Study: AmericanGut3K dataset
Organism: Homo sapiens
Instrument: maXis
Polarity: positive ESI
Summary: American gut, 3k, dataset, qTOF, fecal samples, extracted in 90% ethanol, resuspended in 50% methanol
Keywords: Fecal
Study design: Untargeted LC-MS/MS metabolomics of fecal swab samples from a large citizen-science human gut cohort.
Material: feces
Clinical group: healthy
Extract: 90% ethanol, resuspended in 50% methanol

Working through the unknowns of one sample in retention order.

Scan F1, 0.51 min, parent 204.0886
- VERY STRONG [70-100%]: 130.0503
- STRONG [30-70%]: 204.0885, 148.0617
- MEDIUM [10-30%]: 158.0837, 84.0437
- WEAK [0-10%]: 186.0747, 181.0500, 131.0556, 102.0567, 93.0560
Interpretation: Mass differences fit CH2O2 to 158.0837. Low-mass fragments fit 130.0503 C5H8NO3+, 84.0437 C4H6NO+.

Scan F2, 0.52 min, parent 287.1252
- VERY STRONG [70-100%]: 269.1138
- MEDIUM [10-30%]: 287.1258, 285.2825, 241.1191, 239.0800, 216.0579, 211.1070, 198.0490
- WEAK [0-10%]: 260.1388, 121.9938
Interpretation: Mass differences fit H2O to 269.1138, CH2O2 to 241.1191. Ranked ion formulas (unconfirmed): C12H19N2O6+ (35% of fragment height).

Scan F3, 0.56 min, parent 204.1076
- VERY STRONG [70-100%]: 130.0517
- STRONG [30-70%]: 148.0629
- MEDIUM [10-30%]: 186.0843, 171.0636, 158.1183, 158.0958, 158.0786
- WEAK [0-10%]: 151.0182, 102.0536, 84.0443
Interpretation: Unknown.

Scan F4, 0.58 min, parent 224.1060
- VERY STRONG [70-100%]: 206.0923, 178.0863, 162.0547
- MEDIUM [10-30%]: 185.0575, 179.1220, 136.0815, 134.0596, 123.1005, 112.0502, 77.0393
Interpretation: Low-mass fragments fit 77.0393 C6H5+.

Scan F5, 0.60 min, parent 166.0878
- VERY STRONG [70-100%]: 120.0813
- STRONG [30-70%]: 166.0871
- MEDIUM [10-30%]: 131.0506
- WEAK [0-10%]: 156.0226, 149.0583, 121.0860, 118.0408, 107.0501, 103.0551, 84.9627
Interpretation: Mass differences fit H2O + NH3 to 131.0506, CH2O2 to 120.0813. Low-mass fragments fit 120.0813 C8H10N+.

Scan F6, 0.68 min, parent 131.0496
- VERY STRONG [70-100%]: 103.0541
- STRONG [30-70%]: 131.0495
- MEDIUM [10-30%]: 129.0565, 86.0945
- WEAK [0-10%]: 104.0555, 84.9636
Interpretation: Mass differences fit CO to 103.0541. Low-mass fragments fit 103.0541 C8H7+.

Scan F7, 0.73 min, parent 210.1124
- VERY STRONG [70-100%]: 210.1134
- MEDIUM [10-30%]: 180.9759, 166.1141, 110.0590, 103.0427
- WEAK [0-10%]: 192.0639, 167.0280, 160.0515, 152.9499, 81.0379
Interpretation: Best ion formula, uncertain: C11H16NO3+.

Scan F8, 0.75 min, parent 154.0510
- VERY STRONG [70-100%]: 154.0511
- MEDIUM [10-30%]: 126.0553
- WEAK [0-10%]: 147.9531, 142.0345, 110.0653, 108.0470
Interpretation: Mass differences fit CO to 126.0553. Low-mass fragments fit 126.0553 C6H8NO2+.

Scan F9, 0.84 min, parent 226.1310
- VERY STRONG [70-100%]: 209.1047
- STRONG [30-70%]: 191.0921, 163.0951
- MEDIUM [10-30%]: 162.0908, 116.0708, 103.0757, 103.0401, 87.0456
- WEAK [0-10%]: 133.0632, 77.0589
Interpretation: Mass differences fit NH3 to 209.1047. Low-mass fragments fit 103.0757 C5H11O2+, 77.0589 C3H9O2+.

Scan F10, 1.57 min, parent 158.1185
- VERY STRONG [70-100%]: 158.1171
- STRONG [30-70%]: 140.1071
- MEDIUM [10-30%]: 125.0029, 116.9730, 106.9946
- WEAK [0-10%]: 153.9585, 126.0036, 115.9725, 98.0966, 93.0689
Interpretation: Ion C8H16NO2+, likely [M+H]+ of C8H15NO2; structure open. This scan alone may not settle the call.
Possible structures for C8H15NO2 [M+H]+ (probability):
1-[(2S)-2-hydroxypropyl]piperidin-2-one, CC(O)CN1CCCCC1=O (21%)
something else (79%)
Peak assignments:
m/z 93.0689 C7H9+
m/z 98.0966 C6H12N+
m/z 140.1071 C8H14NO+
m/z 158.1171 C8H16NO2+ (precursor)

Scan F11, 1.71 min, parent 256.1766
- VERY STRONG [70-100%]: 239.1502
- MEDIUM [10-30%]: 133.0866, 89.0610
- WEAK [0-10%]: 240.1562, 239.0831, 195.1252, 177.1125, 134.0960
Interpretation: Composition C10H26NO6+; not identified further. This scan alone may not settle the call.

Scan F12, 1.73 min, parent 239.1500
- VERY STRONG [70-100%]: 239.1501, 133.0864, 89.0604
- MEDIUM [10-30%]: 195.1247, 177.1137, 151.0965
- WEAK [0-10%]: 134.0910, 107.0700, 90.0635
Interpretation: [M+H]+ of C10H22O6, probably pentaethylene glycol, OCCOCCOCCOCCOCCO. Likely class: Organooxygen compounds.
Possible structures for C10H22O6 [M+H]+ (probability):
pentaethylene glycol, OCCOCCOCCOCCOCCO (74%)
something else (26%)
Peak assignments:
m/z 89.0604 C4H9O2+
m/z 107.0700 C4H11O3+
m/z 151.0965 C6H15O4+
m/z 239.1501 C10H23O6+ (precursor)

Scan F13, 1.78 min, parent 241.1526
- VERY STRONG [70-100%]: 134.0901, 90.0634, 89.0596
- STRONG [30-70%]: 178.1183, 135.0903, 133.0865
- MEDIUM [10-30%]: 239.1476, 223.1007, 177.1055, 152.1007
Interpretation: Low-mass fragments fit 89.0596 C4H9O2+.

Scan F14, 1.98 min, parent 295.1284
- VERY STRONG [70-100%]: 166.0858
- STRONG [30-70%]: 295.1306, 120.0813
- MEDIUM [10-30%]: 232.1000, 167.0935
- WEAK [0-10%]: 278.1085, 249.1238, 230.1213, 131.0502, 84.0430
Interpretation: Mass differences fit C5H7NO3 to 166.0858. Ranked ion formulas (unconfirmed): C14H19N2O5+ (51% of fragment height). Top candidate: [M+H]+ of C14H18N2O5. If C14H19N2O5+: fragments: 249.1238 C13H17N2O3+, 166.0858 C9H12NO2+, 120.0813 C8H10N+. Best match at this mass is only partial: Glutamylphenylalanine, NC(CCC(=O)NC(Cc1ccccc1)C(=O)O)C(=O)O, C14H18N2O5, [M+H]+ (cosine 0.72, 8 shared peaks).

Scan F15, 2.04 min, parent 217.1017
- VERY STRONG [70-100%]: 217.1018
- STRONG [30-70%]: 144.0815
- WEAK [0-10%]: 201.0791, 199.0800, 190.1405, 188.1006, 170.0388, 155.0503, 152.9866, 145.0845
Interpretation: No confident match or formula.

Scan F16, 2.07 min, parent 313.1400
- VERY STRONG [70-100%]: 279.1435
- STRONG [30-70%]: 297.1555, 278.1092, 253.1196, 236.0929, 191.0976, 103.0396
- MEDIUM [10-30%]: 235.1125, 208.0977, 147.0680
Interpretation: Best ion formula, uncertain: C14H21N2O6+. This scan alone may not settle the call. Some main peaks are unassigned, so the spectrum may be mixed.

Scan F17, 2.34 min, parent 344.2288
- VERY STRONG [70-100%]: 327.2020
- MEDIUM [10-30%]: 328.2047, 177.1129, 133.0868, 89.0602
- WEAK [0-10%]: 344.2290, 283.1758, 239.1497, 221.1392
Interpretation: [M+NH4]+ of C14H30O8, probably heptaethylene glycol, OCCOCCOCCOCCOCCOCCOCCO. Likely class: Organooxygen compounds. This scan alone may not settle the call.
Possible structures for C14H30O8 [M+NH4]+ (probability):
heptaethylene glycol, OCCOCCOCCOCCOCCOCCOCCO (89%)
something else (11%)
Peak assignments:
m/z 89.0602 C4H9O2+
m/z 327.2020 C14H31O8+
m/z 344.2290 C14H34NO8+ (precursor)

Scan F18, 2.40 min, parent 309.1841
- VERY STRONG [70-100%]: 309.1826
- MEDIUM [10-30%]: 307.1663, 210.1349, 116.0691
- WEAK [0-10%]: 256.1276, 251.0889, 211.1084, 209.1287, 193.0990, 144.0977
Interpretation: Unassigned.

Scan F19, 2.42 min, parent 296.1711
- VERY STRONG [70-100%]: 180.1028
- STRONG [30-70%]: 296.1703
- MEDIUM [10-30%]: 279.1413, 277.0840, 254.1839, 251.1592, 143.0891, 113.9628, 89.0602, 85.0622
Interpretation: Best ion formula, uncertain: C12H26NO7+. This scan alone may not settle the call.

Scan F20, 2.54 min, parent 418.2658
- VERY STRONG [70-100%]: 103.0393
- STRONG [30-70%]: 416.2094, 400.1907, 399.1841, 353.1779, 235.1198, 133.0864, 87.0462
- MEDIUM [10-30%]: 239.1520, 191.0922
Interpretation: Low-mass fragments fit 103.0393 C4H7O3+.

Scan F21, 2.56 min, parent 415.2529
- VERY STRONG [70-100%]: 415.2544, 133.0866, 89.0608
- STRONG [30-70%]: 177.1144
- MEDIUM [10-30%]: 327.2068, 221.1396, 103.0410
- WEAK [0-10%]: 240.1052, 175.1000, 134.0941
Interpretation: Composition C18H39O10+; not identified further. This scan alone may not settle the call.

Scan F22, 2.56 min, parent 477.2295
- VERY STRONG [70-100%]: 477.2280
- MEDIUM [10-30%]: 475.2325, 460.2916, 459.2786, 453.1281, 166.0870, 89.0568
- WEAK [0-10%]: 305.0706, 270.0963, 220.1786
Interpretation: Best ion formula, uncertain: C20H38NaO11+. This ion alone may not settle the call.

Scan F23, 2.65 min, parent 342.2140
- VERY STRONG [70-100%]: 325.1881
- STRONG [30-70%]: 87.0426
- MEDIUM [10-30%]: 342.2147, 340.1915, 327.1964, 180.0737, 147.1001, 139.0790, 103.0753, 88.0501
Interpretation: Best ion formula, uncertain: C14H32NO8+. This scan alone may not settle the call.

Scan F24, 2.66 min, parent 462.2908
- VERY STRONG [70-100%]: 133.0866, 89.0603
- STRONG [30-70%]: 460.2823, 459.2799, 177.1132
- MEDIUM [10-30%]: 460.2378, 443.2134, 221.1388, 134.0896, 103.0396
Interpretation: Ion C19H44NO11+, likely [M+NH4]+ of C19H40O11; structure open. This scan alone may not settle the call.
Possible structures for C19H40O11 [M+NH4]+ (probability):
OCCOCCOCCOCCOCCOCCOCCOCCOCCOCO (23%)
COC(O)COCCOCCOCCOCCOCCOCCOCCOCCO (3%)
something else (74%)
Peak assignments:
m/z 89.0603 C4H9O2+
m/z 103.0396 C4H7O3+
m/z 221.1388 C10H21O5+

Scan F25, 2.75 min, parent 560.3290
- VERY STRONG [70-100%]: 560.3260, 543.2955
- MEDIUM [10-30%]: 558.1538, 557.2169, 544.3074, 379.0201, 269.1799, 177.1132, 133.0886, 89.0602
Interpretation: Best ion formula, uncertain: C24H50NO13+. This scan alone may not settle the call.

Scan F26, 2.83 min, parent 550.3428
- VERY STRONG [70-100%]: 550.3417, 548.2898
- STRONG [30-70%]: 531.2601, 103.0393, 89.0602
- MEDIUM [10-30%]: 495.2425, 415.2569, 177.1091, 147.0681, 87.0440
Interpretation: Best ion formula, uncertain: C23H52NO13+.

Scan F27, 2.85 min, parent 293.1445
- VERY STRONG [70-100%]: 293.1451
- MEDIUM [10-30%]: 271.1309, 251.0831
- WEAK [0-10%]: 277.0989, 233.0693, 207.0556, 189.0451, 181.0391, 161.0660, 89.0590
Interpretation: Reads as calcium adduct ion (CaC15H25O3+).

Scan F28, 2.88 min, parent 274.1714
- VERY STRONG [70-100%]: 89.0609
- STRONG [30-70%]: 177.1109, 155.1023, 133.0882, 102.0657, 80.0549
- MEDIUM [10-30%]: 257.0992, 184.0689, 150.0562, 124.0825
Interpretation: No annotation.

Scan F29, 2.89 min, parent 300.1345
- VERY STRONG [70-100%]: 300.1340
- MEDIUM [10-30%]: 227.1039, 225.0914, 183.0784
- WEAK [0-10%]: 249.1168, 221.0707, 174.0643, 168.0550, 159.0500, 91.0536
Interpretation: Best ion formula, uncertain: C16H18N3O3+. This scan alone may not settle the call.

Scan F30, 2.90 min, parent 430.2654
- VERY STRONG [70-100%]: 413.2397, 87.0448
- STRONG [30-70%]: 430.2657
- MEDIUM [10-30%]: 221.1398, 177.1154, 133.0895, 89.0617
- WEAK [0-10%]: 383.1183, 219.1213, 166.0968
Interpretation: Best ion formula, uncertain: C18H40NO10+. This ion alone may not settle the call.
Peak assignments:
m/z 87.0448 C4H7O2+
m/z 177.1154 C11H15NO+•
m/z 219.1213 C10H19O5+
m/z 221.1398 C13H19NO2+•
m/z 413.2397 C18H37O10+
m/z 430.2657 C18H40NO10+ (precursor)
